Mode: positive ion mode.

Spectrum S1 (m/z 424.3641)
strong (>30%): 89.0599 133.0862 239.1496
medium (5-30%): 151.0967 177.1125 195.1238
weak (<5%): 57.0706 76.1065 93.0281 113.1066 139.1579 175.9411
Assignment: [M+NH4]+ of C22H46O6; probably Laureth-5, CCCCCCCCCCCCOCCOCCOCCOCCOCCO or a near isomer. Likely class: Organooxygen compounds. RT 629 s.
Possible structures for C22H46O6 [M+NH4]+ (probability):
- 0.49 Laureth-5, CCCCCCCCCCCCOCCOCCOCCOCCOCCO
- 0.17 CCCCCCCCCCC(C)OCCOCCOCCOCCOCCO
- 0.09 CCCCCCCCCC(CC)OCCOCCOCCOCCOCCO
- 0.04 CCCCCCCC(CCCC)OCCOCCOCCOCCOCCO
- 0.21 other
Fragment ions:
- m/z 151.0967 C6H15O4+
- m/z 195.1238 C8H19O5+
- m/z 239.1496 C10H23O6+

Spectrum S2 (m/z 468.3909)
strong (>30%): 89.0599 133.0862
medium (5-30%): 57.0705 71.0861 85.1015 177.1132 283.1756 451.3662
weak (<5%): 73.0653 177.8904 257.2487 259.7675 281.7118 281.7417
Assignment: Tentatively Hexaethylene glycol monododecyl ether, CCCCCCCCCCCCOCCOCCOCCOCCOCCOCCO or a related isomer (C24H50O7, [M+NH4]+). Likely class: Organooxygen compounds. RT 634 s.
Possible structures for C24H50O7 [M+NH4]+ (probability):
- 0.56 Hexaethylene glycol monododecyl ether, CCCCCCCCCCCCOCCOCCOCCOCCOCCOCCO
- 0.44 other
Fragment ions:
- m/z 57.0705 C4H9+
- m/z 71.0861 C5H11+
- m/z 85.1015 C6H13+
- m/z 283.1756 C12H27O7+

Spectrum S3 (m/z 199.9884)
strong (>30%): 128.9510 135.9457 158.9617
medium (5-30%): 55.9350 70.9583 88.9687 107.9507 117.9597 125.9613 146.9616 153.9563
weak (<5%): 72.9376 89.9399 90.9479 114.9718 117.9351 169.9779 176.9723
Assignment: Reads as inorganic or metal-containing ion. RT 603 s.

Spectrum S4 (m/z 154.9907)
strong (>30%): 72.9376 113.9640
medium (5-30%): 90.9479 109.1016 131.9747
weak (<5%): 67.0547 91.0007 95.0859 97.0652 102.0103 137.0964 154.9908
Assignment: Probably not a sample metabolite as such: iron adduct ion, FeC4H7N2O+. RT 616 s.

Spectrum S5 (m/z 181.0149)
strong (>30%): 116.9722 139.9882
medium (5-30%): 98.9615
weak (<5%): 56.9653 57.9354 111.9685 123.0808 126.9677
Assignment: Reads as inorganic or metal-containing ion. RT 640 s.

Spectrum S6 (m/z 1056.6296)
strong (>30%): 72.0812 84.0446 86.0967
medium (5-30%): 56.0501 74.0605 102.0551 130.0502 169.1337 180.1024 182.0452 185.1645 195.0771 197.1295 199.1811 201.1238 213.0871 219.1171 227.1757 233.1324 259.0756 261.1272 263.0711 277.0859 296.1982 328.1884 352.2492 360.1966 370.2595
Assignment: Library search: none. No confident formula. RT 638 s.

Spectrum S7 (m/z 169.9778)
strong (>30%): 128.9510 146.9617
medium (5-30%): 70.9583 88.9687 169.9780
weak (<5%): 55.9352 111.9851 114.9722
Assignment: Reads as inorganic or metal-containing ion. RT 641 s.

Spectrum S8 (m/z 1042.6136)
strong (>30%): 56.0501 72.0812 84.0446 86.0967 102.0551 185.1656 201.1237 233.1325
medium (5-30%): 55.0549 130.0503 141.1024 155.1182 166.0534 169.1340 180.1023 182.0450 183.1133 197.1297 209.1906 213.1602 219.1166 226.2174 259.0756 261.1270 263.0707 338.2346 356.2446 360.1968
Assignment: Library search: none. No confident formula. RT 631 s.

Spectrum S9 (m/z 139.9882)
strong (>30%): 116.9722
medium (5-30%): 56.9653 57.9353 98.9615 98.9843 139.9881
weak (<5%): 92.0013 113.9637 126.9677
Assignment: Reads as inorganic or metal-containing ion. RT 632 s.

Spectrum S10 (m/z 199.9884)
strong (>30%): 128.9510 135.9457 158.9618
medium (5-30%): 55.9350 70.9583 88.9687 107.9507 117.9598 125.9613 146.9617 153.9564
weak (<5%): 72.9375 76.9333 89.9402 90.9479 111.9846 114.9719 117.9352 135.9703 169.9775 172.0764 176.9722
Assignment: Reads as inorganic or metal-containing ion. RT 624 s.

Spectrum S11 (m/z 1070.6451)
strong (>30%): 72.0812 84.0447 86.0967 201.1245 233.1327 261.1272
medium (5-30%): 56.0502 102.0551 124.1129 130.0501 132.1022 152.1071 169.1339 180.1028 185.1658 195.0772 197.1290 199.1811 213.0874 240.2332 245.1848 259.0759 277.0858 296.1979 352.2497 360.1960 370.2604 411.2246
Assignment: Ion formula probably C52H92N7O14S+. RT 649 s.
Fragment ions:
- m/z 56.0502 C3H6N+
- m/z 72.0812 C4H10N+
- m/z 84.0447 C4H6NO+
- m/z 86.0967 C5H12N+
- m/z 102.0551 C4H8NO2+
- m/z 124.1129 C8H14N+
- m/z 130.0501 C5H8NO3+
- m/z 132.1022 C6H14NO2+
- m/z 152.1071 C9H14NO+
- m/z 169.1339 C9H17N2O+
- m/z 185.1658 C10H21N2O+
- m/z 195.0772 C9H11N2O3+
- m/z 197.1290 C10H17N2O2+
- m/z 199.1811 C11H23N2O+
- m/z 201.1245 C9H17N2O3+
- m/z 213.0874 C9H13N2O4+
- m/z 240.2332 C15H30NO+
- m/z 296.1979 C15H26N3O3+

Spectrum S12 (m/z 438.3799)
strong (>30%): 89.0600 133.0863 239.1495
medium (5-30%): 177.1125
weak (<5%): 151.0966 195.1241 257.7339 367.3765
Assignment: C23H52NO6+; most likely C23H48O6 as [M+NH4]+. No structure assigned. Likely class: Organooxygen compounds. RT 645 s.
Possible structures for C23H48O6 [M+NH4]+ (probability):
- 0.20 2-[2-[2-[2-(2-tridecoxyethoxy)ethoxy]ethoxy]ethoxy]ethanol, CCCCCCCCCCCCCOCCOCCOCCOCCOCCO
- 0.11 CCCCCCCCCCCC(C)OCCOCCOCCOCCOCCO (in silico)
- 0.69 other
Fragment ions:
- m/z 151.0966 C6H15O4+
- m/z 239.1495 C10H23O6+

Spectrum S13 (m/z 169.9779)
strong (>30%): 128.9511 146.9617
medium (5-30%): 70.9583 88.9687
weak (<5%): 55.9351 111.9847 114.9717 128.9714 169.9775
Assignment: Reads as inorganic or metal-containing ion. RT 610 s.

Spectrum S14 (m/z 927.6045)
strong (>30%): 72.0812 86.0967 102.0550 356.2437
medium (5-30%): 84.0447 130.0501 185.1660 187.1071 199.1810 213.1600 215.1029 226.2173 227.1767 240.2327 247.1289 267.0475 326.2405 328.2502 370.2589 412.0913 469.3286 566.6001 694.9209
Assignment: C46H83N6O13+; most likely C46H82N6O13 as [M+H]+. No structure assigned. RT 628 s.
Fragment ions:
- m/z 72.0812 C4H10N+
- m/z 84.0447 C4H6NO+
- m/z 86.0967 C5H12N+
- m/z 102.0550 C4H8NO2+
- m/z 130.0501 C5H8NO3+
- m/z 185.1660 C10H21N2O+
- m/z 199.1810 C11H23N2O+
- m/z 213.1600 C11H21N2O2+
- m/z 215.1029 C9H15N2O4+
- m/z 226.2173 C14H28NO+
- m/z 227.1767 C12H23N2O2+
- m/z 240.2327 C15H30NO+
- m/z 247.1289 C10H19N2O5+
- m/z 326.2405 C12H32N5O5+
- m/z 356.2437 C19H34NO5+
- m/z 370.2589 C20H36NO5+
- m/z 566.6001 C36H76N3O+

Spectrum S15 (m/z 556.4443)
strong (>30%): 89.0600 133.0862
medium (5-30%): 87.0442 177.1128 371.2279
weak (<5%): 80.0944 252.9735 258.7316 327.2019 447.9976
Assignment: [M+NH4]+ of C28H58O9; probably Octaethylene glycol monododecyl ether, CCCCCCCCCCCCOCCOCCOCCOCCOCCOCCOCCOCCO or a near isomer. Likely class: Organooxygen compounds. RT 627 s.
Possible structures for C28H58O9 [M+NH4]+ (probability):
- 0.74 Octaethylene glycol monododecyl ether, CCCCCCCCCCCCOCCOCCOCCOCCOCCOCCOCCOCCO
- 0.26 other
Fragment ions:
- m/z 87.0442 C4H7O2+
- m/z 89.0600 C4H9O2+
- m/z 133.0862 C6H13O3+
- m/z 177.1128 C8H17O4+
- m/z 371.2279 C16H35O9+

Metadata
Acquired on: Q Exactive
Run details: medium: PDB; run type: medium control
Data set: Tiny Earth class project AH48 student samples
